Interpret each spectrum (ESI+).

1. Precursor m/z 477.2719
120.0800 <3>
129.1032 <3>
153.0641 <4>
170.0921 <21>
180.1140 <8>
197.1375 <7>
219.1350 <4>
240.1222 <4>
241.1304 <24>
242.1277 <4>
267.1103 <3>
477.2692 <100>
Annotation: Tentative composition C24H37N4O6+. This scan alone may not settle the call. Estimated probability 0.72. Elutes at 4.3 min.
Annotated peaks: m/z 477.2692 C24H37N4O6+ (precursor); m/z 267.1103 C13H17NO5+•; m/z 242.1277 C14H16N3O+; m/z 241.1304 C12H19NO4+•; m/z 240.1222 C12H18NO4+; m/z 219.1350 C12H17N3O+•; m/z 180.1140 C11H16O2+•; m/z 170.0921 C7H12N3O2+; m/z 120.0800 C8H10N+

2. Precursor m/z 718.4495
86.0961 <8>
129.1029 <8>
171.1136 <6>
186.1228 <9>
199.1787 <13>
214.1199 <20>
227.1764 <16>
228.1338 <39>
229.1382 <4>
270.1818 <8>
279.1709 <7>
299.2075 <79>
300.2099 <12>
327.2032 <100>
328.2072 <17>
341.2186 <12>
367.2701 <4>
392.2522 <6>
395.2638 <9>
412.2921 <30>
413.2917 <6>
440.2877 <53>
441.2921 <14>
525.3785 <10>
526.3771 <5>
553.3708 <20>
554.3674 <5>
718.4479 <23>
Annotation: Likely formula C36H59N7O8 ([M+H]+, ion C36H60N7O8+). Class: Polypeptides. Estimated probability 0.89. Elutes at 4.7 min.
Annotated peaks: m/z 718.4479 C36H60N7O8+ (precursor); m/z 392.2522 C21H34N3O4+; m/z 341.2186 C16H29N4O4+; m/z 299.2075 C14H27N4O3+; m/z 279.1709 C15H23N2O3+; m/z 228.1338 C10H18N3O3+; m/z 186.1228 C8H16N3O2+; m/z 129.1029 C6H13N2O+; m/z 86.0961 C5H12N+

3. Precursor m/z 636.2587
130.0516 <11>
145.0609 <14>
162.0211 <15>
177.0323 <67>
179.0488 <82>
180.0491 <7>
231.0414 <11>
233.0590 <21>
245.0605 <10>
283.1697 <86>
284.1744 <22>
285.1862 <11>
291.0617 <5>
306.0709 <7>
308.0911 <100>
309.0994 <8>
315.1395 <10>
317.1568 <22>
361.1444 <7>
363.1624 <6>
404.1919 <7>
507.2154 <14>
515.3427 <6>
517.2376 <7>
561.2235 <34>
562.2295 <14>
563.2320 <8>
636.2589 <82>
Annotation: Tentative composition C30H42N3O10S+. Class: Carboxylic acids and derivatives. Estimated probability 0.69. Elutes at 4.9 min.
Annotated peaks: m/z 636.2589 C30H42N3O10S+ (precursor); m/z 563.2320 C29H39O9S+ loss of CH3N3O; m/z 561.2235 C28H37N2O8S+ loss of C2H5NO2; m/z 517.2376 C27H37N2O6S+; m/z 507.2154 C25H35N2O7S+; m/z 317.1568 C19H25O2S+; m/z 309.0994 C12H21O7S+; m/z 306.0709 C13H12N3O6+; m/z 291.0617 C13H11N2O6+; m/z 283.1697 C19H23O2+; m/z 180.0491 C5H10NO6+; m/z 162.0211 C5H8NO3S+; m/z 145.0609 C5H9N2O3+; m/z 130.0516 C8H6N2+•

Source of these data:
Source given for the study: food metagenome
Mass spectrometer: maXis
Study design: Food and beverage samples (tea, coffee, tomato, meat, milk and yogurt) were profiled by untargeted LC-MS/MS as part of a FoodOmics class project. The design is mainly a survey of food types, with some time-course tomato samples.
Extract: ethanol
Method: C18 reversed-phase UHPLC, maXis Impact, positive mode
Material: turkey
Dataset: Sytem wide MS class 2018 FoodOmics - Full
Tags: GFOP, MS course project, food, beverage, tomato, tea
